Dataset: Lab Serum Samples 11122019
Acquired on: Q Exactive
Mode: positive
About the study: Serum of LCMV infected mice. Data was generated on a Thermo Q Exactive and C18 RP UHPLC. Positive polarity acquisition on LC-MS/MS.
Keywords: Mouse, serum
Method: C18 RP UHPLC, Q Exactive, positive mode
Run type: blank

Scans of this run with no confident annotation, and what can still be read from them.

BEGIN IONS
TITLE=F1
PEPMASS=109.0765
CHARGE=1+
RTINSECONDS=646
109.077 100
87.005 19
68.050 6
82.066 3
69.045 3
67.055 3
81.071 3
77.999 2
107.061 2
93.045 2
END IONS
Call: Composition C6H9N2+; not identified further.

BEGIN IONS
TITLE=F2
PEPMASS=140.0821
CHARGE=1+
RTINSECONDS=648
140.082 100 precursor
116.972 38
98.072 23 C4H8N3+
56.050 22 C3H6N+
122.071 17 C6H8N3+
57.936 8
99.056 7 C4H7N2O+
97.077 7 C5H9N2+
58.030 6 C2H4NO+
98.060 5 C5H8NO+
END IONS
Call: Likely formula C6H9N3O ([M+H]+, ion C6H10N3O+). (p = 0.94).
Possible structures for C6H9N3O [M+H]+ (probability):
- 4-Amino-5-hydroxymethyl-2-methylpyrimidine, Cc1ncc(CO)c(=N)[nH]1 0.41
- N-(1-methylpyrazol-4-yl)acetamide, CC(=O)Nc1cnn(C)c1 0.05
- not listed 0.54

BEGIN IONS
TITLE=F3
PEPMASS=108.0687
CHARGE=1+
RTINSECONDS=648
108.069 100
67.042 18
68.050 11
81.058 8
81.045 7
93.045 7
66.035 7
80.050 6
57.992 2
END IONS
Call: Neutral losses: HCN to 81.058. Low-mass fragments fit 93.045 C5H5N2+, 81.045 C4H5N2+, 80.050 C5H6N+, 68.050 C4H6N+, 66.035 C4H4N+. No confident formula. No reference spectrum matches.

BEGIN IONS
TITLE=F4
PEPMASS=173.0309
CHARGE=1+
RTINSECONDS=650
87.020 100 C2H3N2O2+
130.025 32 C3H4N3O3+
130.062 29
133.063 24
132.056 8
92.037 6
69.993 6 C2NO2+
100.112 5
133.054 5
END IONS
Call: Best ion formula, uncertain: C4H5N4O4+. (p = 0.78)

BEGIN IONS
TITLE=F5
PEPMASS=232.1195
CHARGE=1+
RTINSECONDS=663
150.066 100 C7H8N3O+
83.061 42 C4H7N2+
232.119 29 precursor
148.087 19 C8H10N3+
107.061 15 C6H7N2+
130.025 10
173.030 5
END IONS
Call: Likely formula C11H13N5O ([M+H]+, ion C11H14N5O+). (p = 0.82)

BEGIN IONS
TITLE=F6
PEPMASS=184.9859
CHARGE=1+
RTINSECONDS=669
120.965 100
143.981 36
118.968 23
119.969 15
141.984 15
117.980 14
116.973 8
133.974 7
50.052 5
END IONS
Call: Likely inorganic or metal-containing ion. (p = 0.80)

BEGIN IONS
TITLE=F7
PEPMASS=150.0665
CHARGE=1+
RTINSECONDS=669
150.066 100 precursor
111.080 51
110.072 30
68.050 28 C4H6N+
122.071 26 C6H8N3+
109.040 24 C5H5N2O+
109.076 24
67.030 23 C3H3N2+
107.061 15 C6H7N2+
123.092 14
END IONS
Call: Composition C7H8N3O+; not identified further. (p = 0.96)

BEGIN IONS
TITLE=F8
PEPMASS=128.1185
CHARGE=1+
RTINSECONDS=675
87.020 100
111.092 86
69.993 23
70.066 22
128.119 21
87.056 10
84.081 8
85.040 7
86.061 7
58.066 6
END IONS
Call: Best ion formula, uncertain: C6H14N3+. A better scan would help confirm this.
